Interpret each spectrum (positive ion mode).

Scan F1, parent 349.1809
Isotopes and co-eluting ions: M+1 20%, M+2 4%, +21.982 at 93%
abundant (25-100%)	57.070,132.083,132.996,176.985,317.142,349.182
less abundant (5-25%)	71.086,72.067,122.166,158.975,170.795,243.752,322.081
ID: By mass alone: 71.086 C5H11+, 57.070 C4H9+. Eluted at 10.9 min. Energy setting: 35.

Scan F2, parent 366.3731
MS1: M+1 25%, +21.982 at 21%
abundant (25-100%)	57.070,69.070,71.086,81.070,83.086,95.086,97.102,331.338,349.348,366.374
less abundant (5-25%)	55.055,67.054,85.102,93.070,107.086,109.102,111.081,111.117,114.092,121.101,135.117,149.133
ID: Ion C24H48NO+, likely [M+H]+ of C24H47NO; structure open. Confidence 0.92. Eluted at 10.9 min. Energy setting: 35.
Annotated peaks: 366.374 = precursor | 349.348 = C24H45O+ (loss of NH3) | 331.338 = C24H43+ (loss of H2O + NH3) | 149.133 = C11H17+ | 135.117 = C10H15+ | 121.101 = C9H13+ | 114.092 = C6H12NO+ | 111.117 = C8H15+ | 111.081 = C7H11O+ | 109.102 = C8H13+ | 107.086 = C8H11+ | 97.102 = C7H13+ | 95.086 = C7H11+ | 93.070 = C7H9+ | 85.102 = C6H13+ | 83.086 = C6H11+ | 81.070 = C6H9+ | 71.086 = C5H11+ | 69.070 = C5H9+ | 67.054 = C5H7+ | 57.070 = C4H9+ | 55.055 = C4H7+

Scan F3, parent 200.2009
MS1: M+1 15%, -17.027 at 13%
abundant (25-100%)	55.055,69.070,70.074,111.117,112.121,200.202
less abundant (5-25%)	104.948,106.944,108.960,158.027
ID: Ion formula C12H26NO+; adduct and structure open. Eluted at 10.9 min. Energy setting: 35.

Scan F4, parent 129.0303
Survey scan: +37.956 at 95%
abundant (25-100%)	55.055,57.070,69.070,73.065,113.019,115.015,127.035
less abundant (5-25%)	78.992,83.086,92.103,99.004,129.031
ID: No confident match or formula. Eluted at 11.0 min. Energy setting: 35.

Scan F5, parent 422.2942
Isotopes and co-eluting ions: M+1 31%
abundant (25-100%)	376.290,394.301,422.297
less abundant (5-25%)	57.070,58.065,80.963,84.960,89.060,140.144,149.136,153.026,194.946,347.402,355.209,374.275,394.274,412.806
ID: Precursor loses CO to 394.301, CH2O2 to 376.290. Candidate ion formulas, none certain: C21H44NO5S+, score 0.57. Top candidate: [M+H]+ of C21H43NO5S. If C21H44NO5S+: fragment formulas: 394.301 C20H44NO4S+, 376.290 C20H42NO3S+, 374.275 C20H40NO3S+, 140.144 C9H18N+, 58.065 C3H8N+, 57.070 C4H9+. Eluted at 11.2 min. Energy setting: 35.

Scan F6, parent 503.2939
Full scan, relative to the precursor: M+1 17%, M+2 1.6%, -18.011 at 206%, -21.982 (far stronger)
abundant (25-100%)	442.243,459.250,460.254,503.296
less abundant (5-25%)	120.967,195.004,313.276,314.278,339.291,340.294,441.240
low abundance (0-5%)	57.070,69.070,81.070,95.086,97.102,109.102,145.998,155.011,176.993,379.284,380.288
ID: Ion formula C23H46NNaO7P+; adduct and structure open. The selected precursor is its M+1 isotope peak. Eluted at 11.2 min. Energy setting: 35.

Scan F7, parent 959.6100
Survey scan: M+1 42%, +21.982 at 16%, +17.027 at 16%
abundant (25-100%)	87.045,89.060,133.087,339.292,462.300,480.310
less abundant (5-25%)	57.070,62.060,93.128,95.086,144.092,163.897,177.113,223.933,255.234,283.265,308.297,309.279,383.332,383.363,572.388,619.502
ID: Probably LPE 18:1, C23H46NO7P, as [2M+H]+. This ion alone may not settle the call. Confidence 0.77. Eluted at 11.3 min. Energy setting: 35.
Annotated peaks: 619.502 = C35H73O4P2+ | 572.388 = C27H60NO7P2+ | 480.310 = C23H47NO7P+ | 462.300 = C23H45NO6P+ | 383.332 = C27H43O+ | 339.292 = C21H39O3+ | 308.297 = C20H38NO+ | 283.265 = C18H35O2+ | 255.234 = C16H31O2+ | 177.113 = C8H17O4+ | 133.087 = C6H13O3+ | 95.086 = C7H11+ | 89.060 = C4H9O2+ | 87.045 = C4H7O2+ | 62.060 = C2H8NO+ | 57.070 = C4H9+

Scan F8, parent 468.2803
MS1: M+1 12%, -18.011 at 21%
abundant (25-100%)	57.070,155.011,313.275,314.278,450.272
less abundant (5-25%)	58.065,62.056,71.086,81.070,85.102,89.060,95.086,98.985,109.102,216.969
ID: Precursor loses H2O to 450.272. By mass alone: 109.102 C8H13+, 95.086 C7H11+, 89.060 C4H9O2+, 85.102 C6H13+, 81.070 C6H9+, 71.086 C5H11+, 58.065 C3H8N+, 57.070 C4H9+. Eluted at 11.3 min. Energy setting: 35.

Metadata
Sample origin: Vibrio cholerae
MS platform: Thermo Fusion Orbitrap
Genotype: wild type
Method: rp pos
Strain: N16961 background
Material: bacterial cells
Sample: sample source: Bacterial origin
Data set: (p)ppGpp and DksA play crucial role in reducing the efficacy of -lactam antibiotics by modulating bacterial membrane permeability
